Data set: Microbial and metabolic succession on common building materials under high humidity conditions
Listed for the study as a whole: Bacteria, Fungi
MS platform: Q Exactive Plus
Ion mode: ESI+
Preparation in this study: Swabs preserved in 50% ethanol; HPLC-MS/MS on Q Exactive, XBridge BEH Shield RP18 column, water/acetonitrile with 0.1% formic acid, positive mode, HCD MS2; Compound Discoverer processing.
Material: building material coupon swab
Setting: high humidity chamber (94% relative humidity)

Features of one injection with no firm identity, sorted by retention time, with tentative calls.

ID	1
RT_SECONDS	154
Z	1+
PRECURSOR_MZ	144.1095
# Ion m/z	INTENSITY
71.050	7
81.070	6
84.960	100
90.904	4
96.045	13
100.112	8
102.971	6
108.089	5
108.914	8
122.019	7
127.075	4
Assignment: Ion formula C8H15O2+; adduct and structure open. The selected precursor is its M+1 isotope peak.

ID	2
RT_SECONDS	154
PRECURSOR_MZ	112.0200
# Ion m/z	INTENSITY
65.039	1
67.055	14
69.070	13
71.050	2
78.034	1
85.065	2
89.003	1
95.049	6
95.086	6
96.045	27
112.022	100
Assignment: No confident formula. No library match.

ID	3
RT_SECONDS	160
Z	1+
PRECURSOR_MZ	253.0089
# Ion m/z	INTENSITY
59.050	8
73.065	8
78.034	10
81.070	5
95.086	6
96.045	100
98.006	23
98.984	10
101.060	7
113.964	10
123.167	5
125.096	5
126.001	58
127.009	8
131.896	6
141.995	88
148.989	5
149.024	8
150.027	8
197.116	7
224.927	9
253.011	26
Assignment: [M+H]+ of C10H8N2O2S2; best candidate, uncertain: Dipyrithione, [O-][n+]1ccccc1SSc1cccc[n+]1[O-].
Assigned peaks: 253.011: C10H9N2O2S2+ (precursor); 141.995: C5H4NO2S+; 126.001: C5H4NOS+; 113.964: C3NO2S+; 98.006: C4H4NS+; 96.045: C5H6NO+; 78.034: C5H4N+
Candidates for C10H8N2O2S2 [M+H]+, with the chance of each: Dipyrithione, [O-][n+]1ccccc1SSc1cccc[n+]1[O-], p=65%; not listed, p=35%

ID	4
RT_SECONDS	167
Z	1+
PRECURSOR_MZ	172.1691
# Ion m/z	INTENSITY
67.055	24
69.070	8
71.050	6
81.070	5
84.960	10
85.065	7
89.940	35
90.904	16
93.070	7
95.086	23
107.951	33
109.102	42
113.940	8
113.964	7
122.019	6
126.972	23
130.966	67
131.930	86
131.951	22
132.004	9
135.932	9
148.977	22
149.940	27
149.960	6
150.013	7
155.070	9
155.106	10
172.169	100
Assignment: Ion formula probably C10H22NO+. Some main peaks are unassigned, so the spectrum may be mixed.

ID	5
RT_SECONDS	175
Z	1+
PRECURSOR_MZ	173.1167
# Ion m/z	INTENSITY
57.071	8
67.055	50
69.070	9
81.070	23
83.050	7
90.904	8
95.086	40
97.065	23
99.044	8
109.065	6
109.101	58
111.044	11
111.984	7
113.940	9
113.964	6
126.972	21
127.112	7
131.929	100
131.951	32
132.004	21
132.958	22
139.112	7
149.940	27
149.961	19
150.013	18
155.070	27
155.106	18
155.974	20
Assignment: Likely formula C9H16O3 ([M+H]+, ion C9H17O3+).

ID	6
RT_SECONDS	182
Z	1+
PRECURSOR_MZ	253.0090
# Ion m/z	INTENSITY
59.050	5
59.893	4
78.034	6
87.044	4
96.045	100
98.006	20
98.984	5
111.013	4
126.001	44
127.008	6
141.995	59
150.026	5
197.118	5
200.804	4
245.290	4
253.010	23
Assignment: [M+H]+ of C10H8N2O2S2; best candidate, uncertain: Dipyrithione, [O-][n+]1ccccc1SSc1cccc[n+]1[O-].
Assigned peaks: 253.010: C10H9N2O2S2+ (precursor); 141.995: C5H4NO2S+; 126.001: C5H4NOS+; 98.006: C4H4NS+; 96.045: C5H6NO+; 78.034: C5H4N+
Candidates for C10H8N2O2S2 [M+H]+, with the chance of each: Dipyrithione, [O-][n+]1ccccc1SSc1cccc[n+]1[O-], p=65%; not listed, p=35%

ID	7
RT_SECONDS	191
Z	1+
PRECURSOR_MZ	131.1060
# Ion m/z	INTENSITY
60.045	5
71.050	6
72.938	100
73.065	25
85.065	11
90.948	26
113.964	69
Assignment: Likely formula C7H14O2 ([M+H]+, ion C7H15O2+). Some main peaks are unassigned, so the spectrum may be mixed.

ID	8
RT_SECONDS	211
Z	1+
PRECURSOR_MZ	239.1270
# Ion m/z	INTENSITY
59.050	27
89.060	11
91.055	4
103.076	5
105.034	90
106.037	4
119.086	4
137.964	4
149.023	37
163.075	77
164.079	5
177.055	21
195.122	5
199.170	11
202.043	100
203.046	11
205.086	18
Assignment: Likely formula C13H18O4 ([M+H]+, ion C13H19O4+). Class: Benzene and substituted derivatives.
Assigned peaks: 205.086: C12H13O3+; 177.055: C10H9O3+; 163.075: C10H11O2+; 119.086: C9H11+; 105.034: C7H5O+; 103.076: C5H11O2+; 91.055: C7H7+; 89.060: C4H9O2+; 59.050: C3H7O+
Candidates for C13H18O4 [M+H]+, with the chance of each: 1-(2-hydroxypropoxy)propan-2-yl benzoate, CC(O)COCC(C)OC(=O)c1ccccc1, p=14%; 2-(1-hydroxypropan-2-yloxy)propyl benzoate, CC(CO)OC(C)COC(=O)c1ccccc1, p=5%; 1-(1-hydroxypropan-2-yloxy)propan-2-yl benzoate, CC(CO)OCC(C)OC(=O)c1ccccc1, p=5%; 2-(2-hydroxypropoxy)propyl benzoate, CC(O)COC(C)COC(=O)c1ccccc1, p=5%; not listed, p=71%
